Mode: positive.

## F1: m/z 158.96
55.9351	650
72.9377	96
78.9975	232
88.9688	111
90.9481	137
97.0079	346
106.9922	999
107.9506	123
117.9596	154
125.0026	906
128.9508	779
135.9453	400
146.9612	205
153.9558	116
Likely inorganic or metal-containing ion. Retention time: 3.4 min.

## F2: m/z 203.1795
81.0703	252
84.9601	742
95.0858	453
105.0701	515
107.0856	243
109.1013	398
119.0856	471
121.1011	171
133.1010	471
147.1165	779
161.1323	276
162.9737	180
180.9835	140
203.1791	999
Fragments with one fitting formula: 161.1323 C12H17+, 147.1165 C11H15+, 119.0856 C9H11+, 109.1013 C8H13+, 107.0856 C8H11+, 105.0701 C8H9+, 95.0858 C7H11+, 81.0703 C6H9+. No formula scored well. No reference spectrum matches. Retention time: 3.3 min.

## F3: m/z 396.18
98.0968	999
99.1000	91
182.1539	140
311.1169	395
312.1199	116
Tentatively CC(C)CC(=O)N1CCCC(COc2cccc3c2C(N)=NS(=O)(=O)N3)C1 (C18H26N4O4S, [M+H]+). The selected precursor is its M+1 isotope peak. Retention time: 3.2 min.

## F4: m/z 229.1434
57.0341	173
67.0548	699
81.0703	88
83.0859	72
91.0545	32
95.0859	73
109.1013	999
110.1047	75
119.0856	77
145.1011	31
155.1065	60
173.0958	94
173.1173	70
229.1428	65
Fragments with one fitting formula: 173.1173 C9H17O3+, 109.1013 C8H13+, 95.0859 C7H11+, 83.0859 C6H11+, 81.0703 C6H9+, 67.0548 C5H7+, 57.0341 C3H5O+. No formula scored well. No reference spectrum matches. Retention time: 3.4 min.

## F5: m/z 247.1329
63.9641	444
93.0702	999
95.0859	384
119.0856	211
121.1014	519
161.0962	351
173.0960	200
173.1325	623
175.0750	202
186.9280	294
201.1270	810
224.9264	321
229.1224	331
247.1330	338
Fragments with one fitting formula: 173.1325 C13H17+, 119.0856 C9H11+, 95.0859 C7H11+, 93.0702 C7H9+. No formula scored well. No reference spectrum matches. Retention time: 3.4 min.

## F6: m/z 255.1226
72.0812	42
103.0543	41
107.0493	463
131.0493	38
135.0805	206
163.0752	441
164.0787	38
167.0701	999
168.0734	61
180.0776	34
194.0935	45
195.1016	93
Fragments with one fitting formula: 135.0805 C9H11O+, 107.0493 C7H7O+. No formula scored well. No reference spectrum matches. Retention time: 3.2 min.

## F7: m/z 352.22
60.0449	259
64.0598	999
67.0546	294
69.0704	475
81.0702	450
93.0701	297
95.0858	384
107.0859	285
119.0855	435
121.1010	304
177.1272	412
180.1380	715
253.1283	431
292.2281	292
Ion formula probably C20H31O5+. The selected precursor is its M+1 isotope peak. Retention time: 3.3 min.

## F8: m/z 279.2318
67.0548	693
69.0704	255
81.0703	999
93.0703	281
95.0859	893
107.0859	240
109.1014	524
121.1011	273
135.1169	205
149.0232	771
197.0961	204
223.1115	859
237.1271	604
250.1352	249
Fragments with one fitting formula: 109.1014 C8H13+, 107.0859 C8H11+, 95.0859 C7H11+, 93.0703 C7H9+, 81.0703 C6H9+, 69.0704 C5H9+, 67.0548 C5H7+. No formula scored well. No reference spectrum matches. Retention time: 3.4 min.

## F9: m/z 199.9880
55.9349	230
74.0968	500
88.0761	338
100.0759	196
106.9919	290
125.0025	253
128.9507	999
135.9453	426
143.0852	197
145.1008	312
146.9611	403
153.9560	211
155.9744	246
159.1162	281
Likely iron adduct ion: FeC5H8N2O3+. Retention time: 3.5 min.

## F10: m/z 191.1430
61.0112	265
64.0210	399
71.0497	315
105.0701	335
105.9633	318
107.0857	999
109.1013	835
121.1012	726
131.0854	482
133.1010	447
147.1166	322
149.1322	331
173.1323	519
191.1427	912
Fragments with one fitting formula: 173.1323 C13H17+, 149.1322 C11H17+, 147.1166 C11H15+, 131.0854 C10H11+, 109.1013 C8H13+, 107.0857 C8H11+, 105.0701 C8H9+, 71.0497 C4H7O+. No formula scored well. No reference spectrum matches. Retention time: 3.3 min.

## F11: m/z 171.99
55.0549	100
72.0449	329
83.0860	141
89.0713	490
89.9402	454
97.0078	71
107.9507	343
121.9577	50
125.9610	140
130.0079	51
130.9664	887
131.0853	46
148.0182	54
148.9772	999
Likely inorganic or metal-containing ion. Retention time: 3.3 min.

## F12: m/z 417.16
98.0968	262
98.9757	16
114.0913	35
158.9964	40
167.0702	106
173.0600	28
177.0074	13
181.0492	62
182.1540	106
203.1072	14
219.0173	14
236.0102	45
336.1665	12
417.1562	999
Fragments with one fitting formula: 114.0913 C6H12NO+, 98.0968 C6H12N+. No formula scored well. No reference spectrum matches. Retention time: 3.2 min.

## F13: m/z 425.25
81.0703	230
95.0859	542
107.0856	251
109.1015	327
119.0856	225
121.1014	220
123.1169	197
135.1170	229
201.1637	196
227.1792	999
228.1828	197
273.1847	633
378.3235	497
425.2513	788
Fragments with one fitting formula: 119.0856 C9H11+, 109.1015 C8H13+, 107.0856 C8H11+, 95.0859 C7H11+, 81.0703 C6H9+. No formula scored well. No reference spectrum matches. Retention time: 3.2 min.

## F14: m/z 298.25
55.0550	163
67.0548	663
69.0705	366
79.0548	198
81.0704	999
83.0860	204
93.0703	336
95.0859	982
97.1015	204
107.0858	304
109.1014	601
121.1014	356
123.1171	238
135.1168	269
Fragments with one fitting formula: 109.1014 C8H13+, 107.0858 C8H11+, 97.1015 C7H13+, 95.0859 C7H11+, 93.0703 C7H9+, 83.0860 C6H11+, 81.0704 C6H9+, 79.0548 C6H7+, 69.0705 C5H9+, 67.0548 C5H7+, 55.0550 C4H7+. No formula scored well. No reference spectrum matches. Retention time: 3.5 min.

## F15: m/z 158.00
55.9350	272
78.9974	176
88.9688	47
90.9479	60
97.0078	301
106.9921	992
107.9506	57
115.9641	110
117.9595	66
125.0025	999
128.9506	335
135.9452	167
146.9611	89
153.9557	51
Likely inorganic or metal-containing ion. Retention time: 3.2 min.

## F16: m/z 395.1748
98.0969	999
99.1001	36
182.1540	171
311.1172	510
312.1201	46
Fragments with one fitting formula: 98.0969 C6H12N+. No formula scored well. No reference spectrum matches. Retention time: 3.2 min.

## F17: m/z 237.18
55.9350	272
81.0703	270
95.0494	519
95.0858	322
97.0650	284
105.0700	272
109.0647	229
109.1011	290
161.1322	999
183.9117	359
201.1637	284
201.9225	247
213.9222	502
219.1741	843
No formula scored well. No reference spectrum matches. Retention time: 3.3 min.

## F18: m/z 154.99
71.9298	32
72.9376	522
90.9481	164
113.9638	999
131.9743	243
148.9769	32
Likely inorganic or metal-containing ion. Retention time: 3.2 min.

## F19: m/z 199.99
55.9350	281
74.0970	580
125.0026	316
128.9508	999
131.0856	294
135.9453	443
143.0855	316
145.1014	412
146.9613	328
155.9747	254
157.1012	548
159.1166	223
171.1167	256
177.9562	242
Likely iron adduct ion: FeC4H13O3Cl+. Retention time: 3.4 min.

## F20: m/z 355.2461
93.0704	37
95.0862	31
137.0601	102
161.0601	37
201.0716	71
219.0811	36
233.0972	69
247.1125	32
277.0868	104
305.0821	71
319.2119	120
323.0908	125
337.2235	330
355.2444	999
Fragments with one fitting formula: 95.0862 C7H11+, 93.0704 C7H9+. No formula scored well. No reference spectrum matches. Retention time: 3.5 min.

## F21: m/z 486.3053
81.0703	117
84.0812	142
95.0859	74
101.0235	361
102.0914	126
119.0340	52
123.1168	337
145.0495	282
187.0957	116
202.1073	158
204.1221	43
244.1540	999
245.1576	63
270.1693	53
Fragments with one fitting formula: 102.0914 C5H12NO+, 101.0235 C4H5O3+, 95.0859 C7H11+, 84.0812 C5H10N+, 81.0703 C6H9+. No formula scored well. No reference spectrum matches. Retention time: 3.5 min.

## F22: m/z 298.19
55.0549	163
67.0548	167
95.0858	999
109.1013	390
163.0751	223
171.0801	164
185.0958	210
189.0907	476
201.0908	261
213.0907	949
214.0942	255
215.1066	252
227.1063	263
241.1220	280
Fragments with one fitting formula: 109.1013 C8H13+, 95.0858 C7H11+, 67.0548 C5H7+, 55.0549 C4H7+. No formula scored well. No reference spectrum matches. Retention time: 3.5 min.

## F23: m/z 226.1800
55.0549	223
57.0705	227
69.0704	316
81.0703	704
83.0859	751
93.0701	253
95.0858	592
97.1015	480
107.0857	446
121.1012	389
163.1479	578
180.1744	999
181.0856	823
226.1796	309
Fragments with one fitting formula: 163.1479 C12H19+, 107.0857 C8H11+, 97.1015 C7H13+, 95.0858 C7H11+, 93.0701 C7H9+, 83.0859 C6H11+, 81.0703 C6H9+, 69.0704 C5H9+, 57.0705 C4H9+, 55.0549 C4H7+. No formula scored well. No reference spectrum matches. Retention time: 3.4 min.

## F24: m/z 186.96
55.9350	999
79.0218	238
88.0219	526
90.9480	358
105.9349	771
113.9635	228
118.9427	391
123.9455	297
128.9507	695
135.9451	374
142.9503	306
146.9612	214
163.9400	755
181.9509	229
Likely inorganic or metal-containing ion. Retention time: 3.2 min.

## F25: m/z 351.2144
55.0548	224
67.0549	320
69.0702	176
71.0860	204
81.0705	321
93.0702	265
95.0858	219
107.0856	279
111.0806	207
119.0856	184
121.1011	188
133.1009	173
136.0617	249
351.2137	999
Fragments with one fitting formula: 136.0617 C5H6N5+, 119.0856 C9H11+, 111.0806 C7H11O+, 107.0856 C8H11+, 95.0858 C7H11+, 93.0702 C7H9+, 81.0705 C6H9+, 71.0860 C5H11+, 69.0702 C5H9+, 67.0549 C5H7+, 55.0548 C4H7+. No formula scored well. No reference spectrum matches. Retention time: 3.4 min.

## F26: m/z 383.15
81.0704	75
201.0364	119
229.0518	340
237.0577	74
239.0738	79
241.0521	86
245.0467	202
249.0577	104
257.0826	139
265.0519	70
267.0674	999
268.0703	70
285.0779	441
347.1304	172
Fragments with one fitting formula: 81.0704 C6H9+. No formula scored well. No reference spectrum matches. Retention time: 3.3 min.

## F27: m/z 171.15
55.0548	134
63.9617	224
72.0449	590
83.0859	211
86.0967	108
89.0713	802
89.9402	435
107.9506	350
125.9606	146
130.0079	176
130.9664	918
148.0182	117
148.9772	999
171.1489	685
Fragments with one fitting formula: 89.0713 C3H9N2O+, 86.0967 C5H12N+, 83.0859 C6H11+, 72.0449 C3H6NO+, 55.0548 C4H7+. No formula scored well. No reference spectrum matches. Retention time: 3.3 min.

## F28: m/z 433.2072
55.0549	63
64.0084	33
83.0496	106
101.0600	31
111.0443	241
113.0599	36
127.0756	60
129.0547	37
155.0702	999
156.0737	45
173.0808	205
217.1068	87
Fragments with one fitting formula: 127.0756 C7H11O2+, 111.0443 C6H7O2+, 83.0496 C5H7O+, 55.0549 C4H7+. No formula scored well. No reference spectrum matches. Retention time: 3.5 min.

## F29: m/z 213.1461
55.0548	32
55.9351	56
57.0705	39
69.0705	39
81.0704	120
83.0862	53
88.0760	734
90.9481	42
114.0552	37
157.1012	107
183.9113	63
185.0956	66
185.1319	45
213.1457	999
Fragments with one fitting formula: 57.0705 C4H9+. No formula scored well. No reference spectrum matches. Retention time: 3.4 min.

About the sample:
Sample origin: Euphorbiaceae
Instrument: Q-Exactive Plus
Preparation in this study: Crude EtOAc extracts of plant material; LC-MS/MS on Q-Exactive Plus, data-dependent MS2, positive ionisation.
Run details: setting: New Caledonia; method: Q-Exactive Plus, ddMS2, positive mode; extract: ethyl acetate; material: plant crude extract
Project: New Caledonian Euphorbiaceae part2
Accession: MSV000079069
